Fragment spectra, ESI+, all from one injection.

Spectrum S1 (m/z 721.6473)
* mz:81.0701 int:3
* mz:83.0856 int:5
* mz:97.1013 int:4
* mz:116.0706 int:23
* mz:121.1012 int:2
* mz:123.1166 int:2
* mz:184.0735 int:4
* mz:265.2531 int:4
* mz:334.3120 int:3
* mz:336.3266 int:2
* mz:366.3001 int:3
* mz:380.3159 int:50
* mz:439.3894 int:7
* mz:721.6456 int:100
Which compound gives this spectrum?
By mass alone: 116.0706 C5H10NO2+, 97.1013 C7H13+, 83.0856 C6H11+, 81.0701 C6H9+. Formula candidates: C44H85N2O5+ 0.09. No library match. RT 541 s.

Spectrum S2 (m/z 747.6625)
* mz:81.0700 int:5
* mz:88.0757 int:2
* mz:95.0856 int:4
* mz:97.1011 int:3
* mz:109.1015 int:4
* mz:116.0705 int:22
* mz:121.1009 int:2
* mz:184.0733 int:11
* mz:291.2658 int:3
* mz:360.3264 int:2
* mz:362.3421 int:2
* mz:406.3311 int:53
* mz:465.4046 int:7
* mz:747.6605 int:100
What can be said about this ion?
By mass alone: 116.0705 C5H10NO2+, 109.1015 C8H13+, 95.0856 C7H11+, 81.0700 C6H9+. Formula candidates: C46H87N2O5+ 0.24. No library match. RT 558 s.

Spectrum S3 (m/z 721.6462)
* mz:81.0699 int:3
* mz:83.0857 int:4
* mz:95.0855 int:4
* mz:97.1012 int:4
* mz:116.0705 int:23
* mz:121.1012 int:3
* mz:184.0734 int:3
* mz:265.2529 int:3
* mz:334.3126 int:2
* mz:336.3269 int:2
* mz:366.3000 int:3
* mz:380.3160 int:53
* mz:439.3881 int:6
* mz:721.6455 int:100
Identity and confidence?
By mass alone: 116.0705 C5H10NO2+, 97.1012 C7H13+, 95.0855 C7H11+, 83.0857 C6H11+, 81.0699 C6H9+. Formula candidates: C44H85N2O5+ 0.35. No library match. RT 546 s.

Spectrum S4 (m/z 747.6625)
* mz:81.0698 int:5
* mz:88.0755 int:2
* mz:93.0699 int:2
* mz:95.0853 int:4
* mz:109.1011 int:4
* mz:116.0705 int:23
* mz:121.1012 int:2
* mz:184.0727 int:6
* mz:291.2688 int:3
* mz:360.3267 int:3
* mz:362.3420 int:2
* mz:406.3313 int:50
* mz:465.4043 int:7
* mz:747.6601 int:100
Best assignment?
By mass alone: 116.0705 C5H10NO2+, 109.1011 C8H13+, 95.0853 C7H11+, 81.0698 C6H9+. Formula candidates: C46H87N2O5+ 0.20. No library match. RT 525 s.

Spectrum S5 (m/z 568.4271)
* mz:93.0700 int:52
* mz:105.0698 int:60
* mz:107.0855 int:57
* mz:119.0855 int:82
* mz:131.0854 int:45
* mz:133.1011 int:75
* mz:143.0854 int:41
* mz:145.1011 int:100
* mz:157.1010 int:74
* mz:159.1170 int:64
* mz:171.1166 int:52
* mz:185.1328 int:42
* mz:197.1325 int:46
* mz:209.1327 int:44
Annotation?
By mass alone: 159.1170 C12H15+, 157.1010 C12H13+, 145.1011 C11H13+, 133.1011 C10H13+, 119.0855 C9H11+. Formula candidates: C36H59NO2P+ 0.14. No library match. RT 559 s.

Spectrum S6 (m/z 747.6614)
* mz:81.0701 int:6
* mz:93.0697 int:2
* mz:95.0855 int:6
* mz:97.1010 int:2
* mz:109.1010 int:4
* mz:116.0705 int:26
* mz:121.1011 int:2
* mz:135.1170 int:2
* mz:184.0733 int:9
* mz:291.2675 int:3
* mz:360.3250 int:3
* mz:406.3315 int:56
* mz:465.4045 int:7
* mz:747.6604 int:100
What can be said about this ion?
By mass alone: 116.0705 C5H10NO2+, 109.1010 C8H13+, 95.0855 C7H11+, 81.0701 C6H9+. Formula candidates: C46H87N2O5+ 0.41. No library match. RT 536 s.

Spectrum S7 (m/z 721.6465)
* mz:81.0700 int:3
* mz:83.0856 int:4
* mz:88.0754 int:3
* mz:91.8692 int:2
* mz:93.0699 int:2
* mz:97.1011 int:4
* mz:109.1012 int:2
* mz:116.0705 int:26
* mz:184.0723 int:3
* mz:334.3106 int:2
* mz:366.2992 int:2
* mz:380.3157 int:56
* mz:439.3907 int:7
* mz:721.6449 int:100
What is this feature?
By mass alone: 116.0705 C5H10NO2+, 97.1011 C7H13+, 83.0856 C6H11+, 81.0700 C6H9+. Formula candidates: C44H85N2O5+ 0.26. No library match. RT 552 s.

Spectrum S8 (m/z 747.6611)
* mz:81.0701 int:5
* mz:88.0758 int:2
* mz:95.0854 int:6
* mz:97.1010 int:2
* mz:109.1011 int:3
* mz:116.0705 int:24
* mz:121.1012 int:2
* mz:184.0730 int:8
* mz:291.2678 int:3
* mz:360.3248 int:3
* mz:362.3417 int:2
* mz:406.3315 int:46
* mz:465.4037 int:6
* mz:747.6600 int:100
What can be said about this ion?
By mass alone: 116.0705 C5H10NO2+, 109.1011 C8H13+, 97.1010 C7H13+, 95.0854 C7H11+, 81.0701 C6H9+. Formula candidates: C46H87N2O5+ 0.40. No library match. RT 520 s.

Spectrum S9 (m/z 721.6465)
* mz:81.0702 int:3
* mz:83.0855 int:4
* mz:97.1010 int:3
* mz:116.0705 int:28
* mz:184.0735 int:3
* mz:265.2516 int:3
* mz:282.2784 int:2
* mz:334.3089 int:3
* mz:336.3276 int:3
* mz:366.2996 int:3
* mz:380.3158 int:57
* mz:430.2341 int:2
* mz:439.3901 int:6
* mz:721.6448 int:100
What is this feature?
By mass alone: 116.0705 C5H10NO2+, 97.1010 C7H13+, 83.0855 C6H11+. Formula candidates: C44H85N2O5+ 0.26. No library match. RT 524 s.

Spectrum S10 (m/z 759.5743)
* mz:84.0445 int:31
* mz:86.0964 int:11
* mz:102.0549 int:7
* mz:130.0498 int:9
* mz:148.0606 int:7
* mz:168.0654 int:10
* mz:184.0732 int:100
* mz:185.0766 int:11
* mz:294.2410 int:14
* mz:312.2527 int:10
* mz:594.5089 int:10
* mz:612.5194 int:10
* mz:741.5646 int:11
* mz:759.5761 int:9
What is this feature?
Neutral losses: H2O to 741.5646. Probably PC 34:2, C42H80NO8P, as [M+H]+. The selected precursor is its M+1 isotope peak. Confidence 0.77. RT 536 s.

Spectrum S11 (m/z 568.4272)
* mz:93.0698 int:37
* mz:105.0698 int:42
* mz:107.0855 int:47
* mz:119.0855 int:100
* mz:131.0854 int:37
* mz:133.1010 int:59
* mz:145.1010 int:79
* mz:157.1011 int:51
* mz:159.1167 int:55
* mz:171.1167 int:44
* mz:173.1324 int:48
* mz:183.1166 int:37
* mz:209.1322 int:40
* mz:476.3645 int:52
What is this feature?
By mass alone: 159.1167 C12H15+, 157.1011 C12H13+, 145.1010 C11H13+, 133.1010 C10H13+, 119.0855 C9H11+. Formula candidates: C36H59NO2P+ 0.15. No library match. RT 540 s.

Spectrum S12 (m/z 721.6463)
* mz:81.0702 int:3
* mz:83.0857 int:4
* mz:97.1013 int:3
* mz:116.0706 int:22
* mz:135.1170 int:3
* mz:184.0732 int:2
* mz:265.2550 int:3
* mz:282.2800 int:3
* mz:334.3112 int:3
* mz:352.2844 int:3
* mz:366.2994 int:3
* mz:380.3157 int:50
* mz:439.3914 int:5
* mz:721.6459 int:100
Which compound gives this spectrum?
By mass alone: 135.1170 C10H15+, 116.0706 C5H10NO2+, 97.1013 C7H13+, 83.0857 C6H11+, 81.0702 C6H9+. Formula candidates: C44H85N2O5+ 0.21. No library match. RT 568 s.

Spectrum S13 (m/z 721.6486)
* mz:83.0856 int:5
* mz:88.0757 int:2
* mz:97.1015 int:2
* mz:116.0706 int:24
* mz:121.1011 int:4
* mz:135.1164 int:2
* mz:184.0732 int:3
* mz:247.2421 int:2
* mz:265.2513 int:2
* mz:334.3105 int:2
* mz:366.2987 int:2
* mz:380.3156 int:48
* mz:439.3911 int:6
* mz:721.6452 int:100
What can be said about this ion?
By mass alone: 135.1164 C10H15+, 121.1011 C9H13+, 116.0706 C5H10NO2+, 83.0856 C6H11+. No confident formula. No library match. RT 566 s.

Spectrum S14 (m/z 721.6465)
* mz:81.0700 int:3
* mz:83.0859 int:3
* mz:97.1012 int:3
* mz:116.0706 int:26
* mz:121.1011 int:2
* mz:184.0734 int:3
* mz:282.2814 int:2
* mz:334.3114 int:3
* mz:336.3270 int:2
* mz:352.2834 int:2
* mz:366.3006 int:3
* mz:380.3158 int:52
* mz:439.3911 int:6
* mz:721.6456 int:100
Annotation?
By mass alone: 116.0706 C5H10NO2+, 97.1012 C7H13+, 83.0859 C6H11+, 81.0700 C6H9+. Formula candidates: C44H85N2O5+ 0.25. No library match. RT 530 s.

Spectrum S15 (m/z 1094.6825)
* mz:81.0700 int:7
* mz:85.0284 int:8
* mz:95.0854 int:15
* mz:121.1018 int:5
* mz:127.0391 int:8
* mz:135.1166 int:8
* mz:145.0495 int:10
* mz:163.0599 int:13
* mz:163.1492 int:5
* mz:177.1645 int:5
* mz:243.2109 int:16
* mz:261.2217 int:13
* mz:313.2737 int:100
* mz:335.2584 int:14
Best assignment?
By mass alone: 145.0495 C6H9O4+, 135.1166 C10H15+, 127.0391 C6H7O3+, 95.0854 C7H11+, 85.0284 C4H5O2+. No confident formula. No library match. RT 553 s.

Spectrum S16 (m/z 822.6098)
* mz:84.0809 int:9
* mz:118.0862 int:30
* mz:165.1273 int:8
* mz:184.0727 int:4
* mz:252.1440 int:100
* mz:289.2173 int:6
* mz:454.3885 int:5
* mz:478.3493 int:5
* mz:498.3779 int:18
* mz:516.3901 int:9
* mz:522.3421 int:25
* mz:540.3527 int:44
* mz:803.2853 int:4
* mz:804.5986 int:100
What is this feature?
Neutral losses: H2O to 804.5986. By mass alone: 165.1273 C11H17O+, 118.0862 C5H12NO2+, 84.0809 C5H10N+. No confident formula. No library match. RT 534 s.

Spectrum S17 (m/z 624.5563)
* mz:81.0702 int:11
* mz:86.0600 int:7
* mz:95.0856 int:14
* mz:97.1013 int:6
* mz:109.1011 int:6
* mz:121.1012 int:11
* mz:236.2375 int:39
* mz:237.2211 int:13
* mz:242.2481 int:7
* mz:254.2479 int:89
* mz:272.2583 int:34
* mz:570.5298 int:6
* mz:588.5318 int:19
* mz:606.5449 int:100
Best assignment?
Neutral losses: H2O to 606.5449. Main product ions: 606.5449 C38H72NO4+, 254.2479 C16H32NO+, 236.2375 C16H30N+. Probably Cer 38:2;O4, C38H73NO5, as [M+H]+. Confidence 0.84. RT 533 s.

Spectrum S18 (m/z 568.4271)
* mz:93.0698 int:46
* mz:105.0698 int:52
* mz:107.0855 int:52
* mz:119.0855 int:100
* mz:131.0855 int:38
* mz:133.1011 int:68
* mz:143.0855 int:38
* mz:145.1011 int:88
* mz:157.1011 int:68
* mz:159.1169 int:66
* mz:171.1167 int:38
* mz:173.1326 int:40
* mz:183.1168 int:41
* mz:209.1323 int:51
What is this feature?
By mass alone: 159.1169 C12H15+, 157.1011 C12H13+, 145.1011 C11H13+, 133.1011 C10H13+, 119.0855 C9H11+. Formula candidates: C36H59NO2P+ 0.13. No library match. RT 546 s.

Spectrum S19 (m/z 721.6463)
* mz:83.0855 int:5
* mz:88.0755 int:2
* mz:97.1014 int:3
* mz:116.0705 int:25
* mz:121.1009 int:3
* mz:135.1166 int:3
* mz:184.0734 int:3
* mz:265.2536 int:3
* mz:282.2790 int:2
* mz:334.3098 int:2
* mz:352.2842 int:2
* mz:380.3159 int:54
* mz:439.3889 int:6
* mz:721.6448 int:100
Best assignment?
By mass alone: 135.1166 C10H15+, 121.1009 C9H13+, 116.0705 C5H10NO2+, 97.1014 C7H13+, 83.0855 C6H11+. Formula candidates: C44H85N2O5+ 0.31. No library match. RT 557 s.

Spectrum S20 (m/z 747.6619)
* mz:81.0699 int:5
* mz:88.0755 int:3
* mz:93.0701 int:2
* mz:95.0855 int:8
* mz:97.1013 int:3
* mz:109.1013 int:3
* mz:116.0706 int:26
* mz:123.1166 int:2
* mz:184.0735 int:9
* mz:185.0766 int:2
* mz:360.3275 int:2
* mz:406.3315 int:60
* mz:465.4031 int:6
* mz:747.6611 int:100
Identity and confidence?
By mass alone: 116.0706 C5H10NO2+, 95.0855 C7H11+, 81.0699 C6H9+. Formula candidates: C46H87N2O5+ 0.39. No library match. RT 541 s.

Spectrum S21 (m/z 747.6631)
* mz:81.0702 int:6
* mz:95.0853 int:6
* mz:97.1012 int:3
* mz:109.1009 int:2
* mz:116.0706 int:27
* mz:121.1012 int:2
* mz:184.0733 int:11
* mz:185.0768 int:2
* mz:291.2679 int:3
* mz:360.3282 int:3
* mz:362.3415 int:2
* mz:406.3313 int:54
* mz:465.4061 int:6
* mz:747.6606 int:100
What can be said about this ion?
By mass alone: 116.0706 C5H10NO2+, 97.1012 C7H13+, 95.0853 C7H11+, 81.0702 C6H9+. Formula candidates: C46H87N2O5+ 0.10. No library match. RT 553 s.

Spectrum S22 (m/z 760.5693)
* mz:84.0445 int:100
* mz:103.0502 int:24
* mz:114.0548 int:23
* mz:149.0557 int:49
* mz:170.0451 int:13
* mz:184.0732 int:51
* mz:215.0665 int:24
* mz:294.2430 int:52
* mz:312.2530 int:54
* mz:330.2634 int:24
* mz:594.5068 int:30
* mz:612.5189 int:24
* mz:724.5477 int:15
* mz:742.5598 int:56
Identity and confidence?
Neutral losses: H2O to 742.5598, 2 H2O to 724.5477. By mass alone: 114.0548 C5H8NO2+, 103.0502 C3H7N2O2+, 84.0445 C4H6NO+. Possible markers: 84.0445 (glutamate or glutamine fragment). No confident formula. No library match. RT 522 s.

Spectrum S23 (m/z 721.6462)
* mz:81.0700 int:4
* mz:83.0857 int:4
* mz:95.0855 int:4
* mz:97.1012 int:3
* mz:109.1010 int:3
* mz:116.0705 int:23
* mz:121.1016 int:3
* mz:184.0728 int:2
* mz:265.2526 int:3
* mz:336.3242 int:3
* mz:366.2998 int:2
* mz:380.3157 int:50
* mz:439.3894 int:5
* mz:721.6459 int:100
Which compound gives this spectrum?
By mass alone: 121.1016 C9H13+, 116.0705 C5H10NO2+, 95.0855 C7H11+, 83.0857 C6H11+, 81.0700 C6H9+. Formula candidates: C44H85N2O5+ 0.43. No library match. RT 562 s.

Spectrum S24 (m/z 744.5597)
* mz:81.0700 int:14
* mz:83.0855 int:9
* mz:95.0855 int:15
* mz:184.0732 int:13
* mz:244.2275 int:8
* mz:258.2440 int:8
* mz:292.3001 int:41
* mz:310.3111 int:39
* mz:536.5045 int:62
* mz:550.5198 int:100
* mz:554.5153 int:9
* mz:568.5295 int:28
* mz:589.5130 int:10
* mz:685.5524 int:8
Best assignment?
Neutral losses: C6H8O6 to 568.5295. Assigned ions: 550.5198 C35H68NO3+, 536.5045 C34H66NO3+, 310.3111 C20H40NO+, 292.3001 C20H38N+. Likely formula C41H77NO10 ([M+H]+, ion C41H78NO10+). Likely class: Sphingolipids. Confidence 0.91. RT 557 s.
Candidates, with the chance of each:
CCCCCCC=CCCCCCCCCCC(O)C(COC1OC(C(=O)O)C(O)C(O)C1O)NC(=O)C(O)CCCCCCCCCCCCC as [M+H]+ 0.09
CCCCCCCCCCCCCCCCC(O)C(O)C(COC1OC(C(=O)O)C(O)C(O)C1O)NC(=O)C(O)CCCCCCCCCCCCC as [M+H-H2O]+ (in silico) 0.09
CCCCCCCCCCCCC(O)C(=O)NC(COC1OC(C(=O)O)C(O)C(O)C1O)C(O)CCCCCCCCCC1CC1CCCCCC as [M+H]+ 0.09
not listed 0.73

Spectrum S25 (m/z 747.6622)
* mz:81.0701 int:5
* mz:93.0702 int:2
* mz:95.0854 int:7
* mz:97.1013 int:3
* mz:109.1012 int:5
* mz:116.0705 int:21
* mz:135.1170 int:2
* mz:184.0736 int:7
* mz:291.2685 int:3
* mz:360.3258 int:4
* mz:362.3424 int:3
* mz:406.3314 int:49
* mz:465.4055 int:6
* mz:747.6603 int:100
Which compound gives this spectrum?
By mass alone: 116.0705 C5H10NO2+, 109.1012 C8H13+, 97.1013 C7H13+, 95.0854 C7H11+, 81.0701 C6H9+. Formula candidates: C46H87N2O5+ 0.25. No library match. RT 530 s.

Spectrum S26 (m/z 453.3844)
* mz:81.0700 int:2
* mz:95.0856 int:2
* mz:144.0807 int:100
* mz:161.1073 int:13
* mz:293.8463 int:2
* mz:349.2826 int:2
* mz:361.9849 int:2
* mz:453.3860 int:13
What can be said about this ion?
Main product ions: 161.1073 C10H13N2+, 144.0807 C10H10N+. Probably FA 20:1 amide of tryptamine, C30H48N2O, as [M+H]+. Confidence 0.82. RT 528 s.

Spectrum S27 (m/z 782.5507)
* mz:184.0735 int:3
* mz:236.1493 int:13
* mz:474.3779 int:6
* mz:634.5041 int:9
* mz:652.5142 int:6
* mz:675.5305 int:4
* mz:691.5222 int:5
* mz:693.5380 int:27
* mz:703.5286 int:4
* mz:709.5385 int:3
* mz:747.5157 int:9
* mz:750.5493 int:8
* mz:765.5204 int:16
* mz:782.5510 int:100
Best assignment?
Neutral losses: H2O + NH3 to 747.5157. No confident formula. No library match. RT 519 s.

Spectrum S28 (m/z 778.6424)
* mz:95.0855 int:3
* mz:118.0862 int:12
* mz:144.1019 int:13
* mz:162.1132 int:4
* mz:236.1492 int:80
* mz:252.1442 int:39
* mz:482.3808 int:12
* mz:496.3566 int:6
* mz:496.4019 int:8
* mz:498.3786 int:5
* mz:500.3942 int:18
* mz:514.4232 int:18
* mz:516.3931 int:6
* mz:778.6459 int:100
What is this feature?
By mass alone: 144.1019 C7H14NO2+, 118.0862 C5H12NO2+. No confident formula. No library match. RT 568 s.

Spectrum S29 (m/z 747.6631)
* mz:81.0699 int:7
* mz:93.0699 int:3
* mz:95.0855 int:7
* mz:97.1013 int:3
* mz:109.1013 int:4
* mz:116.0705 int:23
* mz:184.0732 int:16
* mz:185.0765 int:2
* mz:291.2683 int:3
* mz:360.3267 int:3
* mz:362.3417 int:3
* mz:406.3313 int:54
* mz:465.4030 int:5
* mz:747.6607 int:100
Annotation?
By mass alone: 116.0705 C5H10NO2+, 109.1013 C8H13+, 97.1013 C7H13+, 95.0855 C7H11+, 81.0699 C6H9+. No confident formula. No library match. RT 563 s.

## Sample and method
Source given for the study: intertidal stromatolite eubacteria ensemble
MS platform: Q Exactive
Study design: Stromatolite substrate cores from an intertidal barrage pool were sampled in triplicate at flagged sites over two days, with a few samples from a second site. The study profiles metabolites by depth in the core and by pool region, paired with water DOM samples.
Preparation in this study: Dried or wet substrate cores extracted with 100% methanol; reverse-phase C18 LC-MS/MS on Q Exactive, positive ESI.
Core depth: top
Material: stromatolite substrate core
Method: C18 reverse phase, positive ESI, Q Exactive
Time: day 2
Setting: Middle of pool
Extract: methanol (100%)
Project: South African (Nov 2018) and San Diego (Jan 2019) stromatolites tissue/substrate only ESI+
